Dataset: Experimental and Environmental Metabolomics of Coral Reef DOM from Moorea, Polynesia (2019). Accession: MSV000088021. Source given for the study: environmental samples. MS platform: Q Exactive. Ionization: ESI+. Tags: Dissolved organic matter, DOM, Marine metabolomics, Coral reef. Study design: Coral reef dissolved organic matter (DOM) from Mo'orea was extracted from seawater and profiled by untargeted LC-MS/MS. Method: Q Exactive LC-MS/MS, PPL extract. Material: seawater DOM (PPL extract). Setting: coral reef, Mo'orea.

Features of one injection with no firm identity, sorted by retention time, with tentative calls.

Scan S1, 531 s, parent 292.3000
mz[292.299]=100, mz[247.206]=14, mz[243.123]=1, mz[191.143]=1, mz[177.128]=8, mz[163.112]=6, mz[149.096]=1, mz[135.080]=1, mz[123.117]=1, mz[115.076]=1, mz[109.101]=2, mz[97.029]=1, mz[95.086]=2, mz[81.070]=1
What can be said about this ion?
By mass alone: 123.117 C9H15+, 109.101 C8H13+, 95.086 C7H11+, 81.070 C6H9+. No formula scored well. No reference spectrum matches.

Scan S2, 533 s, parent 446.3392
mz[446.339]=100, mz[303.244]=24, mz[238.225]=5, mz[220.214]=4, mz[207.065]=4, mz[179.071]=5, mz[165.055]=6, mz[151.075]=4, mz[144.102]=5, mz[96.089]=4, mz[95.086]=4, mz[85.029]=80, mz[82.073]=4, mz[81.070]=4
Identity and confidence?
By mass alone: 144.102 C7H14NO2+, 95.086 C7H11+, 85.029 C4H5O2+, 81.070 C6H9+. Candidate ion formulas, none certain: C24H49NO4P+ (65% of fragment height). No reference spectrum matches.

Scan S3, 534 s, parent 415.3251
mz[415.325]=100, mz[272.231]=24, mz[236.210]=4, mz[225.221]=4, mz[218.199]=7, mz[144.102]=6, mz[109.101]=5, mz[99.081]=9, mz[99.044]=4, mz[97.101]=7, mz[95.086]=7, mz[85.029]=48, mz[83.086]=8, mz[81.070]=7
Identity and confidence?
By mass alone: 144.102 C7H14NO2+, 109.101 C8H13+, 99.081 C6H11O+, 99.044 C5H7O2+, 97.101 C7H13+, 95.086 C7H11+, 85.029 C4H5O2+, 83.086 C6H11+, 81.070 C6H9+. No formula scored well. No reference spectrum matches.

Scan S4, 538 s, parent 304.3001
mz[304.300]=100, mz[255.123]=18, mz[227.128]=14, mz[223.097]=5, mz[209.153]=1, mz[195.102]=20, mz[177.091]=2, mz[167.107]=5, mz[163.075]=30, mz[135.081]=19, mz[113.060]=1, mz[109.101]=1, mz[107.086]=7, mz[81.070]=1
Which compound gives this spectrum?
Best ion formula, uncertain: C21H38N+. A better scan would help confirm this.

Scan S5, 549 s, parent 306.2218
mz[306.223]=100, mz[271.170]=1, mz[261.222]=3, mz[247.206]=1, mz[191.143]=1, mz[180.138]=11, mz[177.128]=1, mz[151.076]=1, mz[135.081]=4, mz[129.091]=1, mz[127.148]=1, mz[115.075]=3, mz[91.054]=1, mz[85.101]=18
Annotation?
By mass alone: 127.148 C9H19+, 115.075 C6H11O2+, 91.054 C7H7+, 85.101 C6H13+. No formula scored well. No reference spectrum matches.

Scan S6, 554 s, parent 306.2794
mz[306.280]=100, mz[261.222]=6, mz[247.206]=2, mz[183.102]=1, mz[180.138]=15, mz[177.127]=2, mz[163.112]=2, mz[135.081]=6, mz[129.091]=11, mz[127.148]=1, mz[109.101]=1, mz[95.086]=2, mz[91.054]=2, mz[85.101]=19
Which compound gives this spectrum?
C20H36NO+; most likely C20H35NO as [M+H]+. No structure assigned. Class: Benzene and substituted derivatives.
Fragment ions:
- m/z 306.280 C20H36NO+ precursor
- m/z 261.222 C18H29O+ (loss of C2H7N)
- m/z 247.206 C17H27O+ (loss of C3H9N)
- m/z 180.138 C11H18NO+
- m/z 177.127 C12H17O+
- m/z 163.112 C11H15O+
- m/z 135.081 C9H11O+
- m/z 127.148 C9H19+
- m/z 109.101 C8H13+
- m/z 95.086 C7H11+
- m/z 91.054 C7H7+
- m/z 85.101 C6H13+

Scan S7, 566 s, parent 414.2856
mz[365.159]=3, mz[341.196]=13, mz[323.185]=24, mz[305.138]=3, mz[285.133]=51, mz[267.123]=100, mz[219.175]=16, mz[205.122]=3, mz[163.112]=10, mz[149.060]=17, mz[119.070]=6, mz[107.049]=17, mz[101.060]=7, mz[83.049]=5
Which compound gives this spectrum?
Composition C22H40NO6+; not identified further. Some main peaks are unassigned, so the spectrum may be mixed.

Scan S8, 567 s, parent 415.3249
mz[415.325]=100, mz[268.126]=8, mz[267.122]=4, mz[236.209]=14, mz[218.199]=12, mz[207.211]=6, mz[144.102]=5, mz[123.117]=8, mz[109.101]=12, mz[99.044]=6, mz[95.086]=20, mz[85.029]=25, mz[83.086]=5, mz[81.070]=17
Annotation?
By mass alone: 144.102 C7H14NO2+, 123.117 C9H15+, 109.101 C8H13+, 99.044 C5H7O2+, 95.086 C7H11+, 85.029 C4H5O2+, 83.086 C6H11+, 81.070 C6H9+. No formula scored well. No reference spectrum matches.

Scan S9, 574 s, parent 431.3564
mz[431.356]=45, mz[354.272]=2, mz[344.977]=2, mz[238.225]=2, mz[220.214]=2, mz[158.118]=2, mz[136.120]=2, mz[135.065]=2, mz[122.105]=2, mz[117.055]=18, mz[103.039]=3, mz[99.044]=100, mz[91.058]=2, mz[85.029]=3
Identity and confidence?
By mass alone: 117.055 C5H9O3+, 99.044 C5H7O2+. No formula scored well. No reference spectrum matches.

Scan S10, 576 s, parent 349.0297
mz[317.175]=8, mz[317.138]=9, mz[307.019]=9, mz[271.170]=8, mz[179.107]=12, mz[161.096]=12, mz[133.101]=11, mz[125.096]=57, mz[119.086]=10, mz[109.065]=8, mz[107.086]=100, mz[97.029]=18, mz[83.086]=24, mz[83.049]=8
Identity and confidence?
By mass alone: 133.101 C10H13+, 125.096 C8H13O+, 119.086 C9H11+, 109.065 C7H9O+, 107.086 C8H11+, 97.029 C5H5O2+, 83.086 C6H11+, 83.049 C5H7O+. Candidate ion formulas, none certain: C10H15NaO10P+ (71% of fragment height); C14H14BrN4O2+ (76% of fragment height). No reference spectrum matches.

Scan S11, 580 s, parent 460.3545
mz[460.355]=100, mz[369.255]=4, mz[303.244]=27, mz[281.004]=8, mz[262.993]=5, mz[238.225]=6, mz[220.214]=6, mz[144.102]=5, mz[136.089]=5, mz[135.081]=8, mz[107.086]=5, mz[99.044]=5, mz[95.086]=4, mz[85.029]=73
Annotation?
By mass alone: 144.102 C7H14NO2+, 135.081 C9H11O+, 107.086 C8H11+, 99.044 C5H7O2+, 95.086 C7H11+, 85.029 C4H5O2+. Candidate ion formulas, none certain: C25H51NO4P+ (67% of fragment height). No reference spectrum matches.

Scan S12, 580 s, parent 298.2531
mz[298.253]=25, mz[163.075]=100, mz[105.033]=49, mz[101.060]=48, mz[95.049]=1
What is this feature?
Best ion formula, uncertain: C21H32N+. Possibly formed in the source. Some main peaks are unassigned, so the spectrum may be mixed.

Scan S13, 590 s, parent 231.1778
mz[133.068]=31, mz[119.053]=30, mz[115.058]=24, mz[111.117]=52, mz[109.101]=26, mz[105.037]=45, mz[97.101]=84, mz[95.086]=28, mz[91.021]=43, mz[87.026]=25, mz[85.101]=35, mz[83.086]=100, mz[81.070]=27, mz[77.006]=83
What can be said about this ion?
Candidate ion formulas, none certain: C13H27OS+ (97% of fragment height). The first would be C13H26OS as [M+H]+. Under C13H27OS+: fragments: 133.068 C6H13OS+, 119.053 C5H11OS+, 115.058 C6H11S+, 111.117 C8H15+, 109.101 C8H13+, 105.037 C4H9OS+, 97.101 C7H13+, 95.086 C7H11+, 91.021 C3H7OS+, 87.026 C4H7S+, 85.101 C6H13+, 83.086 C6H11+, 81.070 C6H9+, 77.006 C2H5OS+. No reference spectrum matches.

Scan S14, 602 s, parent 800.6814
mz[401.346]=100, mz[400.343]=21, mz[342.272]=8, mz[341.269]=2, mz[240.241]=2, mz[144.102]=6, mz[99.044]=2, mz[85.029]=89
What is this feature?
By mass alone: 144.102 C7H14NO2+, 85.029 C4H5O2+. No formula scored well. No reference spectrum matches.

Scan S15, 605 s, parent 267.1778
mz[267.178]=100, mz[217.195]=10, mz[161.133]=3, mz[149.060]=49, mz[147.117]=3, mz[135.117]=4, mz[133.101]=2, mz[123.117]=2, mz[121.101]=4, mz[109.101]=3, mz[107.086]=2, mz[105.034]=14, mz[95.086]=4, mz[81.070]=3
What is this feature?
Best ion formula, uncertain: C16H27OS+. A better scan would help confirm this.

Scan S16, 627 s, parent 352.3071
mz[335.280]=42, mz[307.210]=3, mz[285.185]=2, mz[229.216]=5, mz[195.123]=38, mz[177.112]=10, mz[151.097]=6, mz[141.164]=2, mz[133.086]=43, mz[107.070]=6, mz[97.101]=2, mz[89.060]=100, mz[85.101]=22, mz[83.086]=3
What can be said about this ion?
Neutral losses: NH3 to 335.280. By mass alone: 151.097 C6H15O4+, 133.086 C6H13O3+, 107.070 C4H11O3+, 89.060 C4H9O2+, 85.101 C6H13+. No formula scored well. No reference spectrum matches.

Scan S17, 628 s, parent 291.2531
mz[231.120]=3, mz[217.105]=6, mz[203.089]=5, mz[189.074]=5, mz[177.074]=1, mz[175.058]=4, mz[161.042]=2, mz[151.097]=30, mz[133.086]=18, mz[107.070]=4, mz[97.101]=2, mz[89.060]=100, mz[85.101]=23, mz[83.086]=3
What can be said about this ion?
[M+H]+ of C16H34O4; a weak lead is 2-[2-(2-decoxyethoxy)ethoxy]ethanol, CCCCCCCCCCOCCOCCOCCO or something close to it. Class: Organooxygen compounds.
Fragment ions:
- m/z 151.097 C6H15O4+
- m/z 107.070 C4H11O3+
- m/z 85.101 C6H13+
Structure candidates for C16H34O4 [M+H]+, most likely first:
- 2-[2-(2-decoxyethoxy)ethoxy]ethanol, CCCCCCCCCCOCCOCCOCCO, p=0.55
- 2-[2-[2-(8-methylnonoxy)ethoxy]ethoxy]ethanol, CC(C)CCCCCCCOCCOCCOCCO, p=0.07
- 2-[2-[2-(3-methylnonoxy)ethoxy]ethoxy]ethanol, CCCCCCC(C)CCOCCOCCOCCO, p=0.03
- 2-[2-[2-(7-methylnonoxy)ethoxy]ethoxy]ethanol, CCC(C)CCCCCCOCCOCCOCCO, p=0.03
- something else, p=0.32

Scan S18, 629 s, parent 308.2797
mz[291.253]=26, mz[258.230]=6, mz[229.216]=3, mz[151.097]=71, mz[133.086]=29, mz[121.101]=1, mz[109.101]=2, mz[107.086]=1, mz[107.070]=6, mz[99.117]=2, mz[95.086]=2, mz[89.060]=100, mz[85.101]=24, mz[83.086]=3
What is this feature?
[M+NH4]+ of C16H34O4; a weak lead is 2-[2-(2-decoxyethoxy)ethoxy]ethanol, CCCCCCCCCCOCCOCCOCCO or something close to it. Class: Organooxygen compounds.
Fragment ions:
- m/z 291.253 C16H35O4+ (loss of NH3)
- m/z 151.097 C6H15O4+
- m/z 107.070 C4H11O3+
- m/z 85.101 C6H13+
Structure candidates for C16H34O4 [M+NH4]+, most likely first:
- 2-[2-(2-decoxyethoxy)ethoxy]ethanol, CCCCCCCCCCOCCOCCOCCO, p=0.56
- 2-[2-[2-(8-methylnonoxy)ethoxy]ethoxy]ethanol, CC(C)CCCCCCCOCCOCCOCCO, p=0.11
- something else, p=0.33

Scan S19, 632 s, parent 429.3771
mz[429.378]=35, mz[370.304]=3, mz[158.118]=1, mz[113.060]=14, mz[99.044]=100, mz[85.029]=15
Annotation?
By mass alone: 113.060 C6H9O2+, 99.044 C5H7O2+, 85.029 C4H5O2+. Candidate ion formulas, none certain: C26H53O2S+ (86% of fragment height). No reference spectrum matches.

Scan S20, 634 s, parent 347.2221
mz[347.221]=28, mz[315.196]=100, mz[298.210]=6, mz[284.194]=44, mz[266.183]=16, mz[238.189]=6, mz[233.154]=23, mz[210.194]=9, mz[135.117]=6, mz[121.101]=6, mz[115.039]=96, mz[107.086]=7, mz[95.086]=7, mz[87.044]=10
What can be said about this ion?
C21H31O4+; most likely C21H30O4 as [M+H]+. No structure assigned.
Fragment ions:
- m/z 347.221 C21H31O4+ precursor
- m/z 315.196 C20H27O3+ (loss of CH4O)
- m/z 233.154 C15H21O2+
- m/z 135.117 C10H15+
- m/z 121.101 C9H13+
- m/z 115.039 C5H7O3+
- m/z 107.086 C8H11+
- m/z 95.086 C7H11+
- m/z 87.044 C4H7O2+

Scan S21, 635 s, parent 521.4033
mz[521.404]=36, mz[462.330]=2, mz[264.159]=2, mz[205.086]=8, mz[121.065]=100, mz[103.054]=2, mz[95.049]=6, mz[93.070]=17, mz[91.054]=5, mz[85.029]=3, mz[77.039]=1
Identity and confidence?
By mass alone: 121.065 C8H9O+, 95.049 C6H7O+, 93.070 C7H9+. Candidate ion formulas, none certain: C32H57O3S+ (91% of fragment height). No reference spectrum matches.

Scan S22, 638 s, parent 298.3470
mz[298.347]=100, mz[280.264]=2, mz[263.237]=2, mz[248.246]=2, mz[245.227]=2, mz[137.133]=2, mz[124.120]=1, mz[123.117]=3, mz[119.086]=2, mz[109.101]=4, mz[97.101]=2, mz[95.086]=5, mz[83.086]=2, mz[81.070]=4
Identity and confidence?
Best ion formula, uncertain: C20H44N+.

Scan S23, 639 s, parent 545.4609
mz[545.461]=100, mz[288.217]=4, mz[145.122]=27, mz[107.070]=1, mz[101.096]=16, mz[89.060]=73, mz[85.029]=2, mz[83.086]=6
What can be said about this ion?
By mass alone: 145.122 C8H17O2+, 101.096 C6H13O+, 89.060 C4H9O2+, 83.086 C6H11+. Candidate ion formulas, none certain: C32H65O4S+ (92% of fragment height). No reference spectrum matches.

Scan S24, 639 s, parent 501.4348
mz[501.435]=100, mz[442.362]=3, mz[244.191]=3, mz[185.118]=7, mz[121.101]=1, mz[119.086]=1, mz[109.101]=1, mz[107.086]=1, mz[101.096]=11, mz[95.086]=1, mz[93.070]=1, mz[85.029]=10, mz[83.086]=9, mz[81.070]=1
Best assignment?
Neutral losses: C3H9N to 442.362. By mass alone: 121.101 C9H13+, 119.086 C9H11+, 109.101 C8H13+, 107.086 C8H11+, 101.096 C6H13O+, 95.086 C7H11+, 93.070 C7H9+, 85.029 C4H5O2+, 83.086 C6H11+, 81.070 C6H9+. No formula scored well. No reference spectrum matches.

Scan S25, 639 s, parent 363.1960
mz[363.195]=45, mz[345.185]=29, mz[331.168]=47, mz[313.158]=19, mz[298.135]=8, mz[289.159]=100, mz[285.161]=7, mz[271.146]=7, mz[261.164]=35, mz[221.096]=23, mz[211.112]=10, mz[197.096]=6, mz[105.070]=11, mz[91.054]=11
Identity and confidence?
Best ion formula, uncertain: C24H27O3+.
Fragment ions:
- m/z 363.195 C24H27O3+ precursor
- m/z 345.185 C24H25O2+ (loss of H2O)
- m/z 289.159 C21H21O+ (loss of C3H6O2)
- m/z 261.164 C20H21+
- m/z 221.096 C16H13O+
- m/z 211.112 C15H15O+
- m/z 197.096 C14H13O+
- m/z 105.070 C8H9+
- m/z 91.054 C7H7+

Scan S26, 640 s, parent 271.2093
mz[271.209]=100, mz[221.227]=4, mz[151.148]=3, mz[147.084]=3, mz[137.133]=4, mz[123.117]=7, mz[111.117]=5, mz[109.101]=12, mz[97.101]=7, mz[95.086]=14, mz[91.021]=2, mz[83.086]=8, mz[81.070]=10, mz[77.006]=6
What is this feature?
C16H31OS+; most likely C16H30OS as [M+H]+. No structure assigned.
Fragment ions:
- m/z 271.209 C16H31OS+ precursor
- m/z 221.227 C16H29+ (loss of H2OS)
- m/z 151.148 C11H19+
- m/z 147.084 C7H15OS+
- m/z 137.133 C10H17+
- m/z 123.117 C9H15+
- m/z 111.117 C8H15+
- m/z 109.101 C8H13+
- m/z 97.101 C7H13+
- m/z 95.086 C7H11+
- m/z 91.021 C3H7OS+
- m/z 83.086 C6H11+
- m/z 81.070 C6H9+
- m/z 77.006 C2H5OS+

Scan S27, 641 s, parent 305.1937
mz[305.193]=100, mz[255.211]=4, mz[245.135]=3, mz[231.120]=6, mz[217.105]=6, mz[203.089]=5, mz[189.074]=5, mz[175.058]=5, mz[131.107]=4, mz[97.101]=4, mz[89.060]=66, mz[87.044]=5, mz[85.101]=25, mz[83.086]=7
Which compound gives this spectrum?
Best ion formula, uncertain: C19H29OS+. A better scan would help confirm this.

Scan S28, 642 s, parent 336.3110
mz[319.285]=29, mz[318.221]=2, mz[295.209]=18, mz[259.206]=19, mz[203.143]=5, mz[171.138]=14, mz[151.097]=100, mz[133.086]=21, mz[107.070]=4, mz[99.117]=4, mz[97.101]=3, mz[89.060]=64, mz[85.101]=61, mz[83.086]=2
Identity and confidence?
[M+NH4]+ of C18H38O4; probably Triethylene Glycol Monododecyl Ether, CCCCCCCCCCCCOCCOCCOCCO or a near isomer. Class: Organooxygen compounds.
Fragment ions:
- m/z 319.285 C18H39O4+ (loss of NH3)
- m/z 171.138 C10H19O2+
- m/z 151.097 C6H15O4+
- m/z 99.117 C7H15+
- m/z 85.101 C6H13+
Structure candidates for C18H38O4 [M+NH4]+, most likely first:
- Triethylene Glycol Monododecyl Ether, CCCCCCCCCCCCOCCOCCOCCO, p=0.71
- 2-[2-[2-(10-methylundecoxy)ethoxy]ethoxy]ethanol, CC(C)CCCCCCCCCOCCOCCOCCO, p=0.06
- 2-[2-[2-(3-methylundecoxy)ethoxy]ethoxy]ethanol, CCCCCCCCC(C)CCOCCOCCOCCO, p=0.05
- 2-[2-[2-(9-methylundecoxy)ethoxy]ethoxy]ethanol, CCC(C)CCCCCCCCOCCOCCOCCO, p=0.04
- 2-[2-[2-(5-methylundecoxy)ethoxy]ethoxy]ethanol, CCCCCCC(C)CCCCOCCOCCOCCO, p=0.03
- something else, p=0.11

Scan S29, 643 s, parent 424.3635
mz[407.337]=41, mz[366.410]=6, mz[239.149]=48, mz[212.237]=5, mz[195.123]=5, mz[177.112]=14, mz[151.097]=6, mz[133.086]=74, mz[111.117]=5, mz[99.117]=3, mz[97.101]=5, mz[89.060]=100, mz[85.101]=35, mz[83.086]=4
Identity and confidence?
[M+NH4]+ of C22H46O6; probably Laureth-5, CCCCCCCCCCCCOCCOCCOCCOCCOCCO or a near isomer. Class: Organooxygen compounds.
Fragment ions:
- m/z 407.337 C22H47O6+ (loss of NH3)
- m/z 239.149 C10H23O6+
- m/z 212.237 C14H30N+
- m/z 195.123 C8H19O5+
- m/z 151.097 C6H15O4+
- m/z 111.117 C8H15+
- m/z 97.101 C7H13+
- m/z 85.101 C6H13+
- m/z 83.086 C6H11+
Structure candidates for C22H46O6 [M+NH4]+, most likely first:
- Laureth-5, CCCCCCCCCCCCOCCOCCOCCOCCOCCO, p=0.81
- something else, p=0.19
